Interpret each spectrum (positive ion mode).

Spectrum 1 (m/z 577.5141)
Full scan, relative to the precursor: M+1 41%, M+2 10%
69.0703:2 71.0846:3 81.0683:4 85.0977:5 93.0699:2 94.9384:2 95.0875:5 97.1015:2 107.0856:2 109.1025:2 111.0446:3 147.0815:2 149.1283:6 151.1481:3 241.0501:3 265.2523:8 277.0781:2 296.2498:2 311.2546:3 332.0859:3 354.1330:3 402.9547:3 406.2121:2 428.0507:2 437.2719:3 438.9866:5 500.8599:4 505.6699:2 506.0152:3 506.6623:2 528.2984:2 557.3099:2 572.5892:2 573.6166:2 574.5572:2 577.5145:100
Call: Best ion formula, uncertain: C37H69O4+. A better scan would help confirm this. Retention 723 s. CE 15.

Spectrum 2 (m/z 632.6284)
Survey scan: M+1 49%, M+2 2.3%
107.0862:3 252.2655:5[C17H34N+] 264.2666:100[C18H34N+] 265.2668:9 265.2742:17 282.2724:7 282.2797:9[C18H36NO+] 312.2965:3 326.2141:4 548.5612:3 614.6188:3 632.6268:29[precursor]
Call: A weak lead: Cer 42:1;O2, C42H83NO3, [M+H-H2O]+. (p = 0.57). Retention 719 s. CE 15.

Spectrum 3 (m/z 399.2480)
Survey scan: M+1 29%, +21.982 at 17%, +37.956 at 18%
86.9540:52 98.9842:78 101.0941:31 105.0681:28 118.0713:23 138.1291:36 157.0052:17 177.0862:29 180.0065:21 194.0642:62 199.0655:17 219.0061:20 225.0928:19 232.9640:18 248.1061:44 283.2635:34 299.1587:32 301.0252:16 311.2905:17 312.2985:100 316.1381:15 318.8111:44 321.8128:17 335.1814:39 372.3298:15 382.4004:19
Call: Best ion formula, uncertain: C18H40O7P+. A better scan would help confirm this. Some main peaks are unassigned, so the spectrum may be mixed. Retention 717 s. CE 15.

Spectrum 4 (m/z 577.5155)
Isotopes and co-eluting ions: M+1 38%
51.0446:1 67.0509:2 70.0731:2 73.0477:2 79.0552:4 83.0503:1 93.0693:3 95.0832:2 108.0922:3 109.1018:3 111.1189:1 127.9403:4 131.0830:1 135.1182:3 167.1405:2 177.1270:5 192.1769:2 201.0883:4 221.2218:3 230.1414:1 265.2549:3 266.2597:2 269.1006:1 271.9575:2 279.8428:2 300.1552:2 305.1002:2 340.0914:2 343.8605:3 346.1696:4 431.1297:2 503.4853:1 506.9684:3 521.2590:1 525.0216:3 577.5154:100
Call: Best ion formula, uncertain: C37H69O4+. A better scan would help confirm this. Retention 718 s. CE 15.

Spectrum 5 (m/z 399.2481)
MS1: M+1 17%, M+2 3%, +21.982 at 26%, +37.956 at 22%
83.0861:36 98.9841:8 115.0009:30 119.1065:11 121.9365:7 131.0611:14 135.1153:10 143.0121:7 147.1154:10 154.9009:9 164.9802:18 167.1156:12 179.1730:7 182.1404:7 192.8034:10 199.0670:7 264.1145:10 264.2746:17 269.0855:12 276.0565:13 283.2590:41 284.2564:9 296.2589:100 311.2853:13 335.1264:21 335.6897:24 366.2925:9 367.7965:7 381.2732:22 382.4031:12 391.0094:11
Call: Best ion formula, uncertain: C18H40O7P+. A better scan would help confirm this. Some main peaks are unassigned, so the spectrum may be mixed. Retention 723 s. CE 15.

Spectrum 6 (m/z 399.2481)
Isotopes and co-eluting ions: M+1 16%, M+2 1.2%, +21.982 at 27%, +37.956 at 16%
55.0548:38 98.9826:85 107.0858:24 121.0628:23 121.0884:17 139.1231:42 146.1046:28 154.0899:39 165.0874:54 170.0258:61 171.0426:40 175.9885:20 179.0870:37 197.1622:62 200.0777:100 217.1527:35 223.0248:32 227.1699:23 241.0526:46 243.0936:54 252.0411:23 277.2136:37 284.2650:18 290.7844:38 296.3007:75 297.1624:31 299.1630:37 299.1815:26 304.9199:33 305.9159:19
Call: Best ion formula, uncertain: C18H40O7P+. A better scan would help confirm this. Retention 722 s. CE 15.

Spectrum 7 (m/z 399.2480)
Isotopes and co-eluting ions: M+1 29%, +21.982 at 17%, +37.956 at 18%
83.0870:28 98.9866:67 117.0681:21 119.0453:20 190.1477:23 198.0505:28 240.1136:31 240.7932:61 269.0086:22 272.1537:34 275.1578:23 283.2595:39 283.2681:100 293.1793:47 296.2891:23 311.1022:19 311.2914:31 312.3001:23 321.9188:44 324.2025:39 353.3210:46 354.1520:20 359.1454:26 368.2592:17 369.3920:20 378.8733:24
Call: Best ion formula, uncertain: C18H40O7P+. A better scan would help confirm this. Some main peaks are unassigned, so the spectrum may be mixed. Retention 718 s. CE 15.

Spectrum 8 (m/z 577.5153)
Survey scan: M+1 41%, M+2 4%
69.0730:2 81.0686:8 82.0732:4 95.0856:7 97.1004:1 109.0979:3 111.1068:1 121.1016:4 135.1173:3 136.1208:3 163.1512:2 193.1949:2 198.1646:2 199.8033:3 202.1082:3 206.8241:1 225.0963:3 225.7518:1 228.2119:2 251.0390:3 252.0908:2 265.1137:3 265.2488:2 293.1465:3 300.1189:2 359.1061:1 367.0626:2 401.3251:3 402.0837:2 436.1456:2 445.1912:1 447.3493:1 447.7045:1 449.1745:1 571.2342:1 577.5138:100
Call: Best ion formula, uncertain: C37H69O4+. A better scan would help confirm this. Retention 720 s. CE 15.

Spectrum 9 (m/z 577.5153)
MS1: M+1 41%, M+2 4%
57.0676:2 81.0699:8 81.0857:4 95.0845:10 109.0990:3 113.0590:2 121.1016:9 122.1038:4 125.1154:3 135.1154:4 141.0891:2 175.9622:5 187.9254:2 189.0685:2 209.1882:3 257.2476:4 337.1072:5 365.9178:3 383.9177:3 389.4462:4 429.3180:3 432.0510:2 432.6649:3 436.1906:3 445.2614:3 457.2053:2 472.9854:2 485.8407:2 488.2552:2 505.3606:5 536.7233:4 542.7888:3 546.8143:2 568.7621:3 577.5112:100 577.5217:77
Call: Best ion formula, uncertain: C37H69O4+. A better scan would help confirm this. Retention 719 s. CE 15.

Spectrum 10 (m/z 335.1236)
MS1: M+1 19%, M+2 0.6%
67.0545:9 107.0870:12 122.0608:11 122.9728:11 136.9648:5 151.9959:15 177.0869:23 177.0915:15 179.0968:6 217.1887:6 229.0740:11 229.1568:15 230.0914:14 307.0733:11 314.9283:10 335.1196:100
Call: Not annotated. Retention 721 s. CE 15.

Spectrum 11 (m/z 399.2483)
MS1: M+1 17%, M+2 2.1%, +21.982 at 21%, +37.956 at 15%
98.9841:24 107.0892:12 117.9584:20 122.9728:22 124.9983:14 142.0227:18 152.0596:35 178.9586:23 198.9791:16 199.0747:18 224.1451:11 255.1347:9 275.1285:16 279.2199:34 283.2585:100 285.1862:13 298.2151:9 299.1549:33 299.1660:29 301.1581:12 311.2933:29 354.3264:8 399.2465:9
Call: Best ion formula, uncertain: C18H40O7P+. A better scan would help confirm this. Some main peaks are unassigned, so the spectrum may be mixed. Retention 720 s. CE 15.

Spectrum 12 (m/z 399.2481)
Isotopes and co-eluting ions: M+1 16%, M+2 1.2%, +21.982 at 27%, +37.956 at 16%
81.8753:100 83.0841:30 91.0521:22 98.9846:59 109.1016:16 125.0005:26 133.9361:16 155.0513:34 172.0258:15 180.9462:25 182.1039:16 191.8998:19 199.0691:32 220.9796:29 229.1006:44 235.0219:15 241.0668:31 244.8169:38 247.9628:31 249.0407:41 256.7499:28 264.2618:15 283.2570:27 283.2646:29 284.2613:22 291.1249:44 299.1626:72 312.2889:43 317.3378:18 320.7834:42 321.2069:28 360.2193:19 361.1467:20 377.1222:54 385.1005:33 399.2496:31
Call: Best ion formula, uncertain: C18H40O7P+. Some main peaks are unassigned, so the spectrum may be mixed. Retention 721 s. CE 15.

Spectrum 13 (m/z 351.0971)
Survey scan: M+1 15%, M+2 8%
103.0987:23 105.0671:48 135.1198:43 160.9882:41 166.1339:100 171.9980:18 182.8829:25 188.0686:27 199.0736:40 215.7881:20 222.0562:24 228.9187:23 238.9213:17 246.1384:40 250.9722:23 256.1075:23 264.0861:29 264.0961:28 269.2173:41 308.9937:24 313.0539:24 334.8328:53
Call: Neutral losses: C5H7NO3 to 222.0562. Retention 717 s. CE 15.

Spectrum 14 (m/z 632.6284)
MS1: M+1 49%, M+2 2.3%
252.2664:5[C17H34N+] 264.2664:100[C18H34N+] 265.2718:18 282.2764:12[C18H36NO+] 353.7568:3 615.6161:5 632.6299:24[precursor]
Call: Probably Cer 42:1;O2, C42H83NO3, as [M+H-H2O]+. (p = 0.81). Retention 720 s. CE 15.

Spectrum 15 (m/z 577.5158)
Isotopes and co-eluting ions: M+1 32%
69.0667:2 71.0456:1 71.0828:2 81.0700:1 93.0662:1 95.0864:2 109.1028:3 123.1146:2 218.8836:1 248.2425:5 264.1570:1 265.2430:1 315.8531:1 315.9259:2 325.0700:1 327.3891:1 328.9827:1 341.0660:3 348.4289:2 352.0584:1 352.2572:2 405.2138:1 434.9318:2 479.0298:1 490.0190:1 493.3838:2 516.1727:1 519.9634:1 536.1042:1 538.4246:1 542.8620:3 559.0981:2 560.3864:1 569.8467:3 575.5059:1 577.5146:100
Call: Best ion formula, uncertain: C37H69O4+. A better scan would help confirm this. Retention 721 s. CE 15.

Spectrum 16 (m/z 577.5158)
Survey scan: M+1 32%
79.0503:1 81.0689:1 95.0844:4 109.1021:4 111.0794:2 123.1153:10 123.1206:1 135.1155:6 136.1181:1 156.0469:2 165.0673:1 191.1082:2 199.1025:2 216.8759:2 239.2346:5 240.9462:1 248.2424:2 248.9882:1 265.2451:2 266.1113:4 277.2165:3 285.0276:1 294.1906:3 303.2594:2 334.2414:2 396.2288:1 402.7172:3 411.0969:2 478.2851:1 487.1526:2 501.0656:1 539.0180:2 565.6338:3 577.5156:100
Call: Best ion formula, uncertain: C37H69O4+. A better scan would help confirm this. Retention 722 s. CE 15.

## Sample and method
Instrument: Waters SYNAPT G2-S
